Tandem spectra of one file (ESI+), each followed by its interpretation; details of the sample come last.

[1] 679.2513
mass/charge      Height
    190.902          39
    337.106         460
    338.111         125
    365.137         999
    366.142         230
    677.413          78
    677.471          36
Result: Formula candidates: C40H39O10+, score 0.22; C38H40NaO10+, score 0.11. Observed at 10.1 min.

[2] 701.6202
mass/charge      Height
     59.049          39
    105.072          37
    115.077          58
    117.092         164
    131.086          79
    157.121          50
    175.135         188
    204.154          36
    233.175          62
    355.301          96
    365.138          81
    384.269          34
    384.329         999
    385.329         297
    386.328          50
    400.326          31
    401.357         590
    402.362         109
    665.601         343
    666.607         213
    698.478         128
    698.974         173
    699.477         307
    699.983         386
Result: Tentative composition C44H81N2O4+. Observed at 9.1 min.
Possible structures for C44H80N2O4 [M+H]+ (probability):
CCCCCCC(O)CCCCCCCCCCC(=O)NCc1cccc(CNC(=O)CCCCCCCCCCC(O)CCCCCC)c1, p=30%
CCCCCCC(O)CCCCCCCCCCC(=O)NCc1ccc(CNC(=O)CCCCCCCCCCC(O)CCCCCC)cc1, p=4%
other, p=66%

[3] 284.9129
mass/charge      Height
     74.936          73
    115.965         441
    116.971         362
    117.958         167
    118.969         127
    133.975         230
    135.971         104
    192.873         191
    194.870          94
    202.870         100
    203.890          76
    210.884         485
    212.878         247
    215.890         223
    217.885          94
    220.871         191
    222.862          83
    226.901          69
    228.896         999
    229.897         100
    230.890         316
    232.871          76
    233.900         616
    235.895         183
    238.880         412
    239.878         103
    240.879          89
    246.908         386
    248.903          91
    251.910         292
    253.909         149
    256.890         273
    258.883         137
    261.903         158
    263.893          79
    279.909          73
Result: Reads as inorganic or metal-containing ion. Observed at 10.2 min.

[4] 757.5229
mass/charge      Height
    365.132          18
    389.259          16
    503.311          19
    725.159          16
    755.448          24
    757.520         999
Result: Tentative composition C43H75NaO7P+. Another ion of the same compound would help confirm this. Observed at 9.4 min.

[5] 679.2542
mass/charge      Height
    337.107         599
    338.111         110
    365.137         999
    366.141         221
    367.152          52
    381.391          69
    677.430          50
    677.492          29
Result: Formula candidates: C40H39O10+, score 0.15; C38H40NaO10+, score 0.10. Observed at 9.3 min.

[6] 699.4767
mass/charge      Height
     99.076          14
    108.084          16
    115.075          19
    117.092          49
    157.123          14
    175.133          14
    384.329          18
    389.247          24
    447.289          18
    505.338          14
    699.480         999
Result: Tentative composition C38H69NO8P+. What was isolated is the M+1 isotope of that ion. Observed at 9.0 min.

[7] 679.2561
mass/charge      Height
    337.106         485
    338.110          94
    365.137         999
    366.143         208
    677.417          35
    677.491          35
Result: Formula candidates: C33H43O15+, score 0.13. Observed at 9.6 min.

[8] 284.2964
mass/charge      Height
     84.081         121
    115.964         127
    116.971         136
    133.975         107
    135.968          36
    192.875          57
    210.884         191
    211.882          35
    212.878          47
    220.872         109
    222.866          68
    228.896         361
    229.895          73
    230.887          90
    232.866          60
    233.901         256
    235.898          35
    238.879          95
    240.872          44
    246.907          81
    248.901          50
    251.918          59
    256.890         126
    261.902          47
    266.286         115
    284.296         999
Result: Reads as inorganic or metal-containing ion. Observed at 9.3 min.

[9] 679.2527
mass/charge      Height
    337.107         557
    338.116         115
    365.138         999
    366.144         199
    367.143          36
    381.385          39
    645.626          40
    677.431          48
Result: Formula candidates: C40H39O10+, score 0.17; C38H40NaO10+, score 0.13. Observed at 9.5 min.

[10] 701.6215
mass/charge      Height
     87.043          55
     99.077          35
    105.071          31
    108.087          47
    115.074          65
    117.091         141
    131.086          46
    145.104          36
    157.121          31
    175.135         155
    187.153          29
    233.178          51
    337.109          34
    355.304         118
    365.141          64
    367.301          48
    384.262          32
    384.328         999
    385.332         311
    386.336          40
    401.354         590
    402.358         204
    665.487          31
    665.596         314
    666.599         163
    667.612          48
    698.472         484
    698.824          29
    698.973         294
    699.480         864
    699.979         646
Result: Mass differences fit 2 H2O to 665.596. Low-mass fragments fit 87.043 C4H7O2+. Observed at 9.1 min.

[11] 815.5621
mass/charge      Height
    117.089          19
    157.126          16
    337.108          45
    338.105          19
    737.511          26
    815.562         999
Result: Tentative composition C46H81NaO8P+. Another ion of the same compound would help confirm this. Observed at 9.8 min.

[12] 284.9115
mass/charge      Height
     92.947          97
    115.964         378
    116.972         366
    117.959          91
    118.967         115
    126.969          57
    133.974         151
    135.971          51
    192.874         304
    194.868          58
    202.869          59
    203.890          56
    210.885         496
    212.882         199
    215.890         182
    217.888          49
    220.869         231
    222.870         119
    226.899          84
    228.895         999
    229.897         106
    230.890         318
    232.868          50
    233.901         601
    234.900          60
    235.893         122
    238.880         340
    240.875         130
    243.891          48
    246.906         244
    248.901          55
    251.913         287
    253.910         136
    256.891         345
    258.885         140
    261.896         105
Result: Reads as inorganic or metal-containing ion. Observed at 10.8 min.

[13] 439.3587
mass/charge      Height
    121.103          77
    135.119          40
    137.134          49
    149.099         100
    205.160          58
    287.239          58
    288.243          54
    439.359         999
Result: Tentative composition C30H47O2+. Observed at 9.1 min.
Possible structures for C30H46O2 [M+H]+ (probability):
CC(C)C1=C2C3CCC4C56CCC(OC5)C(C)(C)C6CCC4(C)C3(C)CCC2(C)CC1=O, p=12%
other, p=88%

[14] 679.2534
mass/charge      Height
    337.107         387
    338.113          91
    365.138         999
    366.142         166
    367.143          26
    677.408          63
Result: Formula candidates: C40H39O10+, score 0.14. Observed at 9.7 min.

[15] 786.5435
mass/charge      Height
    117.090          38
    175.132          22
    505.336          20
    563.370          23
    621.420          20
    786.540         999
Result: Tentative composition C44H78NNaO7P+. Another ion of the same compound would help confirm this. Observed at 9.6 min.

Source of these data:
Source: Homo sapiens
Mass spectrometer: maXis
Preparation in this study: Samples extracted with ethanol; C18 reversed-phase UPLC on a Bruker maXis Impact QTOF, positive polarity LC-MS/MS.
Material: skin swab
Method: C18 RP-UPLC maXis Impact positive mode
Clinical group: healthy late preterm infant
MassIVE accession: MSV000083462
